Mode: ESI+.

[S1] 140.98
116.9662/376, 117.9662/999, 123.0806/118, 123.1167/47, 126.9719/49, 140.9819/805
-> Reads as inorganic or metal-containing ion. RT = 71 s

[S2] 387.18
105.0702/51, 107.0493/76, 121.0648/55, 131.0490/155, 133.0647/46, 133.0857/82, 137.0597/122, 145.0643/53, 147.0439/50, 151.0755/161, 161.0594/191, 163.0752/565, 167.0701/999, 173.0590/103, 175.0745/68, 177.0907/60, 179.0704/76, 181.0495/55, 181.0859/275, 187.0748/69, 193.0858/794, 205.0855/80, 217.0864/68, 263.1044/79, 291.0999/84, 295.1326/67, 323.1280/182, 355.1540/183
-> Small ions: 133.0857 C6H13O3+, 121.0648 C8H9O+, 107.0493 C7H7O+, 105.0702 C8H9+. No confident formula. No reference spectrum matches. RT = 166 s

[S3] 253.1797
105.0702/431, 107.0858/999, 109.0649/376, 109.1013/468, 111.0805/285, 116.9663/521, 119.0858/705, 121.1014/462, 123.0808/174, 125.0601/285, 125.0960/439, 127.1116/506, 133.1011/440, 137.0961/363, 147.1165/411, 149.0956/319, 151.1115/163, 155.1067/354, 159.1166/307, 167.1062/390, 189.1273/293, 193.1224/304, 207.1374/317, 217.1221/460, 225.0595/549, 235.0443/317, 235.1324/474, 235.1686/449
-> Small ions: 155.1067 C9H15O2+, 151.1115 C10H15O+, 147.1165 C11H15+, 137.0961 C9H13O+, 133.1011 C10H13+, 127.1116 C8H15O+, 125.0960 C8H13O+, 125.0601 C7H9O2+, 123.0808 C8H11O+, 121.1014 C9H13+, 119.0858 C9H11+, 111.0805 C7H11O+, 109.1013 C8H13+, 109.0649 C7H9O+, 107.0858 C8H11+, 105.0702 C8H9+. No confident formula. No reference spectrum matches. RT = 191 s

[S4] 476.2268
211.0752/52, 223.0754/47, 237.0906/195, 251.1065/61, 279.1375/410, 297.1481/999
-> No confident formula. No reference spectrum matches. RT = 205 s

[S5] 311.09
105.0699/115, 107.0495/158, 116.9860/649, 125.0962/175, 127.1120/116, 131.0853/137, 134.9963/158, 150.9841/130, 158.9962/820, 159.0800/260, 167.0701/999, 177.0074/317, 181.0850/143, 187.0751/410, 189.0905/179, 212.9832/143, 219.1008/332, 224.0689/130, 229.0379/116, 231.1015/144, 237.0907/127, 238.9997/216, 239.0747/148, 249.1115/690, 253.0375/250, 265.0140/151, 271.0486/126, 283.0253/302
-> Small ions: 131.0853 C10H11+, 127.1120 C8H15O+, 125.0962 C8H13O+, 107.0495 C7H7O+, 105.0699 C8H9+. No confident formula. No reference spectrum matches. RT = 147 s

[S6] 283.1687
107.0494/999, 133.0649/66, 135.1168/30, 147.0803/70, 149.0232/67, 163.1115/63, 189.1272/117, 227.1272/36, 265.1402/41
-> Small ions: 163.1115 C11H15O+, 107.0494 C7H7O+. No confident formula. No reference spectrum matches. RT = 183 s

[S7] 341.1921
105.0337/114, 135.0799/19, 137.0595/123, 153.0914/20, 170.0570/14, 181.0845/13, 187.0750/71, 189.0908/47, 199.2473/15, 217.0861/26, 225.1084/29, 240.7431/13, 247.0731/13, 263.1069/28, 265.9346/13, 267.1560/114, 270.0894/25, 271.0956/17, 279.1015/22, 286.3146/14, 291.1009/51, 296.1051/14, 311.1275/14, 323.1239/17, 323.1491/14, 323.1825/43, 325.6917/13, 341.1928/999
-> No confident formula. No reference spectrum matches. RT = 131 s

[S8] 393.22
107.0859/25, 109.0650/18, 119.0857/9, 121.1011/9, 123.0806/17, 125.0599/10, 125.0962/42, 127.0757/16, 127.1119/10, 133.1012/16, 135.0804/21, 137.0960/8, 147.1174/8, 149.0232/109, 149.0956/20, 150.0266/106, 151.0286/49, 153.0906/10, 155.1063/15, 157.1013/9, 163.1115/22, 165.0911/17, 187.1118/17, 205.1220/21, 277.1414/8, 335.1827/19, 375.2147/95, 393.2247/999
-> Small ions: 163.1115 C11H15O+, 157.1013 C12H13+, 147.1174 C11H15+, 137.0960 C9H13O+, 135.0804 C9H11O+, 133.1012 C10H13+, 127.1119 C8H15O+, 127.0757 C7H11O2+, 125.0962 C8H13O+, 125.0599 C7H9O2+, 123.0806 C8H11O+, 121.1011 C9H13+, 119.0857 C9H11+, 109.0650 C7H9O+, 107.0859 C8H11+. No confident formula. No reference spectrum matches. RT = 203 s

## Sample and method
Listed for the study as a whole: Homo sapiens, Felis catus
Acquired on: qExactive
Study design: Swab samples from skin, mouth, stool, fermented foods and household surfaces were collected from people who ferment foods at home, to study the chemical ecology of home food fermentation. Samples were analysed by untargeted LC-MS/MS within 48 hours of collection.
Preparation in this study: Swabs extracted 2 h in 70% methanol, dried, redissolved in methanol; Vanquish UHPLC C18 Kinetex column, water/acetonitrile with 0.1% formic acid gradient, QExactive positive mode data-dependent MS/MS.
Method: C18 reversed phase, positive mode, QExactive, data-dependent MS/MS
Extract: 70% methanol swab extract
Study: Fermentation Festival Samples GNPS
Repository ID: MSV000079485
